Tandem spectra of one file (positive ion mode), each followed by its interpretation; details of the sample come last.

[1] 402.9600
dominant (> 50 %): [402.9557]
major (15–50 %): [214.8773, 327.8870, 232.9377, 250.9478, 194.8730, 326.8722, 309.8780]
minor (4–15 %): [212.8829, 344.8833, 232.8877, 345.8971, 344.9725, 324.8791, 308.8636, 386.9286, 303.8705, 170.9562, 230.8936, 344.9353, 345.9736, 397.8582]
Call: Likely inorganic or metal-containing ion. RT = 5.2 min

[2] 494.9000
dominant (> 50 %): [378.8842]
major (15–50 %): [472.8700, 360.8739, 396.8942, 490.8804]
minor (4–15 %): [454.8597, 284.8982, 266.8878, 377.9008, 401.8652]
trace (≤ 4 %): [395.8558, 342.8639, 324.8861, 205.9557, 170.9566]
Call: Likely inorganic or metal-containing ion. RT = 5.3 min

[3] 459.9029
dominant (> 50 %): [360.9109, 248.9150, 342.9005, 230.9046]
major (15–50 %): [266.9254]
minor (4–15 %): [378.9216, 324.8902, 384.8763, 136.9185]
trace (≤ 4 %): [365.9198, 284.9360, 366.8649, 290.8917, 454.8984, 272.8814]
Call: Likely inorganic or metal-containing ion. RT = 5.3 min

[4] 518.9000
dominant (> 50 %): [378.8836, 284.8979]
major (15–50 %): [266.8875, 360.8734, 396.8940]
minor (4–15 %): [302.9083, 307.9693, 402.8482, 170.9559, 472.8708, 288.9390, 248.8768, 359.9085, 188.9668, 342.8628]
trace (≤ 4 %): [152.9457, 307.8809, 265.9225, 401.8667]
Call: Likely inorganic or metal-containing ion. RT = 5.3 min

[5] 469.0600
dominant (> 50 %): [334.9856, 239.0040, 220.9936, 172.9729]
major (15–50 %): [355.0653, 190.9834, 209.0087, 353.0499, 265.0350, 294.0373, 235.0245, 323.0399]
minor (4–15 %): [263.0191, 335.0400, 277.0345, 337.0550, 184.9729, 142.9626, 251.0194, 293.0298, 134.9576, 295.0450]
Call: Likely metal adduct ion. RT = 5.3 min

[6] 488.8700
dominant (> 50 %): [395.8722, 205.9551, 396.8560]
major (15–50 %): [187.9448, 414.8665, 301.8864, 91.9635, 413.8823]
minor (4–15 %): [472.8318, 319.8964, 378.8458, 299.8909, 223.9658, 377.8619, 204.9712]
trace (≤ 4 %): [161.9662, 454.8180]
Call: Likely inorganic or metal-containing ion. RT = 5.3 min

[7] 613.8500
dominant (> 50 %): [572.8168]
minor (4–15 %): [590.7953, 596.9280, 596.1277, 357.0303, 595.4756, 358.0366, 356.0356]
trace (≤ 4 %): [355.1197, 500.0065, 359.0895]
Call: Likely inorganic or metal-containing ion. This scan alone may not settle the call. RT = 5.5 min

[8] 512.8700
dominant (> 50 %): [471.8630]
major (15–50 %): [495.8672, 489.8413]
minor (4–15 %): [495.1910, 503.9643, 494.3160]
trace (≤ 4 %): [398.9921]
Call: Likely inorganic or metal-containing ion. This scan alone may not settle the call. RT = 5.5 min

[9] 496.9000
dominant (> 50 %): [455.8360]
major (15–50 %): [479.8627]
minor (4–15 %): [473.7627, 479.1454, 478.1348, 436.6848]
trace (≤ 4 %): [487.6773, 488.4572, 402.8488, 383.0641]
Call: Likely inorganic or metal-containing ion. RT = 5.5 min

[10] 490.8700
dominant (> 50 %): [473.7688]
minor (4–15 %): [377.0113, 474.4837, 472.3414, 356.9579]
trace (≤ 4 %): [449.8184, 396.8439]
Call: Likely inorganic or metal-containing ion. This scan alone may not settle the call. RT = 5.5 min

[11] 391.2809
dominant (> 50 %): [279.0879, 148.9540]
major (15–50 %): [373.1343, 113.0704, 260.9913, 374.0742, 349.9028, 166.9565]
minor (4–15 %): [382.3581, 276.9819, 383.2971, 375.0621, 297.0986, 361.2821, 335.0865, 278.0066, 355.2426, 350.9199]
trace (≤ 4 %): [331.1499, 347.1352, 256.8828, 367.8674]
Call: Best ion formula, uncertain: C24H39O4+. This scan alone may not settle the call. Much of the strong signal is not assigned to this ion. RT = 5.6 min

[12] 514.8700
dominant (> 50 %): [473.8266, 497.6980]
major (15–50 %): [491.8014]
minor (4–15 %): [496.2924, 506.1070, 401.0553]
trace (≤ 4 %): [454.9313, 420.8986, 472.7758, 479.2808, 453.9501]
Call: Likely inorganic or metal-containing ion. This scan alone may not settle the call. RT = 5.7 min

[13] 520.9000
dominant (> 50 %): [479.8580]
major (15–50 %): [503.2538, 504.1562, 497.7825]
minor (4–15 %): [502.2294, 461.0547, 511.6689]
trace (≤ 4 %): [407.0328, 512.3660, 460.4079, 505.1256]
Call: Likely inorganic or metal-containing ion. This scan alone may not settle the call. RT = 5.7 min

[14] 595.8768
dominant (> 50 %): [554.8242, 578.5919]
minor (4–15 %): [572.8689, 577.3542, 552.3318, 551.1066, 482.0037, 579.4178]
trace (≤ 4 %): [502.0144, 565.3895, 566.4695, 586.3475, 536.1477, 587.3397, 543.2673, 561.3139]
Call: Likely inorganic or metal-containing ion. This scan alone may not settle the call. RT = 5.8 min

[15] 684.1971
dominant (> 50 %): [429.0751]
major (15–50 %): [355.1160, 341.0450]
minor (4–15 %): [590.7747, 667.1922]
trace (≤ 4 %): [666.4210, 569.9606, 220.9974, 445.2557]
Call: Likely siloxane background ion. This scan alone may not settle the call. RT = 5.9 min

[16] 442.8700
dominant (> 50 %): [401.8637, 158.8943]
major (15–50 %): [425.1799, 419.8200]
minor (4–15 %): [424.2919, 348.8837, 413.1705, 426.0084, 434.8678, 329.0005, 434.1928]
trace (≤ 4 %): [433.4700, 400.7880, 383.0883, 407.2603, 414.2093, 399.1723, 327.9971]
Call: Likely inorganic or metal-containing ion. This scan alone may not settle the call. RT = 5.9 min

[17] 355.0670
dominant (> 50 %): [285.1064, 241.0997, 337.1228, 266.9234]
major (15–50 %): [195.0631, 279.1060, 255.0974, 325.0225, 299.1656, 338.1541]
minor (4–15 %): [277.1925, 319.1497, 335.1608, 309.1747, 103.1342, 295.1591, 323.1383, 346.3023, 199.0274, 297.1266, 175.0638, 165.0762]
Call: Likely siloxane background ion. This scan alone may not settle the call. RT = 5.9 min

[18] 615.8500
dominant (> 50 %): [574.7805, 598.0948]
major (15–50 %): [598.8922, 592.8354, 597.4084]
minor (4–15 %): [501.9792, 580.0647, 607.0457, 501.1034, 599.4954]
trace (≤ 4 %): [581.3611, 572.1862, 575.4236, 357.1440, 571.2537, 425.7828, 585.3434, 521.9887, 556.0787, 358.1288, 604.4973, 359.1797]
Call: Likely inorganic or metal-containing ion. This scan alone may not settle the call. RT = 6.0 min

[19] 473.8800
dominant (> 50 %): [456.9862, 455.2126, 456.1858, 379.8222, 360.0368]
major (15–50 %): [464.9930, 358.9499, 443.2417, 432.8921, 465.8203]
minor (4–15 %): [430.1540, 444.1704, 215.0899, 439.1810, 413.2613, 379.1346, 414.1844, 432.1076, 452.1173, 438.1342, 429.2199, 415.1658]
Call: Likely inorganic or metal-containing ion. This scan alone may not settle the call. RT = 6.2 min

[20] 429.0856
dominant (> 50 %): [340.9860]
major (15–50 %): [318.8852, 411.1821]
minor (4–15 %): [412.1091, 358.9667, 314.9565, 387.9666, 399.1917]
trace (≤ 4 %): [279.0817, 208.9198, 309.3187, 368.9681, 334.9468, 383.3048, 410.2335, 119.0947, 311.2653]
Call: Likely siloxane background ion. This scan alone may not settle the call. RT = 6.4 min

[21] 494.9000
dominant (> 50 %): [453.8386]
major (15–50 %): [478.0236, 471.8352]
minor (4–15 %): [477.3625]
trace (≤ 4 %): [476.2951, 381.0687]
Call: Likely inorganic or metal-containing ion. This scan alone may not settle the call. RT = 6.4 min

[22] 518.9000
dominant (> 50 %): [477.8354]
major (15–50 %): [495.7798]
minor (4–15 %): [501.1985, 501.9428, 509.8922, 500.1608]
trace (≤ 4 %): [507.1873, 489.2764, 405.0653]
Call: Likely inorganic or metal-containing ion. This scan alone may not settle the call. RT = 6.5 min

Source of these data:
Source: Homo sapiens
Acquired on: LTQ Orbitrap Velos
Preparation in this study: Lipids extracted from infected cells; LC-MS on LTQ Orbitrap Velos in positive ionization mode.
Dose: MOI 5
Strain: 2B4
Time: 72 h post-infection
Method: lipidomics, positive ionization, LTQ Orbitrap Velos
Material: cells
Treatment: mock infection
Project: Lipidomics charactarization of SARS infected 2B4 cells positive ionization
Tags: proteomics
